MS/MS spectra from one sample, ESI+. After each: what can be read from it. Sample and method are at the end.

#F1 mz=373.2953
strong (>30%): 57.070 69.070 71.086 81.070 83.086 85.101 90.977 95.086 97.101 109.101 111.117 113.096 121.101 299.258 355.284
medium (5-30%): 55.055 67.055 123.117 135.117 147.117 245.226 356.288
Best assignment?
Composition C21H41O5+; not identified further. Class: Glycerolipids. (p = 1.00). RT 5.6 min.
Peaks: 355.284 C21H39O4+ (H2O lost) | 299.258 C18H35O3+ (C3H6O2 lost) | 245.226 C18H29+ | 147.117 C11H15+ | 135.117 C10H15+ | 123.117 C9H15+ | 121.101 C9H13+ | 113.096 C7H13O+ | 111.117 C8H15+ | 109.101 C8H13+ | 97.101 C7H13+ | 95.086 C7H11+ | 85.101 C6H13+ | 83.086 C6H11+ | 81.070 C6H9+ | 71.086 C5H11+ | 69.070 C5H9+ | 67.055 C5H7+ | 57.070 C4H9+ | 55.055 C4H7+

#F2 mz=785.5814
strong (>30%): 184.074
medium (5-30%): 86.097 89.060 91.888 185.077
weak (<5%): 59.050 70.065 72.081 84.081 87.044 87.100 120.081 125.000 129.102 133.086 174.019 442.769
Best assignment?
Low-mass fragments fit 89.060 C4H9O2+, 86.097 C5H12N+. RT 5.8 min.

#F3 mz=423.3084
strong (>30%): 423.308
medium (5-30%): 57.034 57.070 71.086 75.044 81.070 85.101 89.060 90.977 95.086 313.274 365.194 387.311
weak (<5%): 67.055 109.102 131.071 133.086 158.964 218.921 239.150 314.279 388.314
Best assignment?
Low-mass fragments fit 133.086 C6H13O3+, 131.071 C6H11O3+, 109.102 C8H13+, 95.086 C7H11+, 89.060 C4H9O2+, 85.101 C6H13+, 81.070 C6H9+, 75.044 C3H7O2+, 71.086 C5H11+, 67.055 C5H7+, 57.070 C4H9+, 57.034 C3H5O+. Often a marker: 133.086 (polyethylene glycol unit), 89.060 (polyethylene glycol unit); isomers are possible. RT 6.1 min.

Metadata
Organism: Homo sapiens
MS platform: Q Exactive
Study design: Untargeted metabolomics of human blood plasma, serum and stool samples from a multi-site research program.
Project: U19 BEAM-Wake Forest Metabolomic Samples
Keywords: Serum, Plasma, Fecal
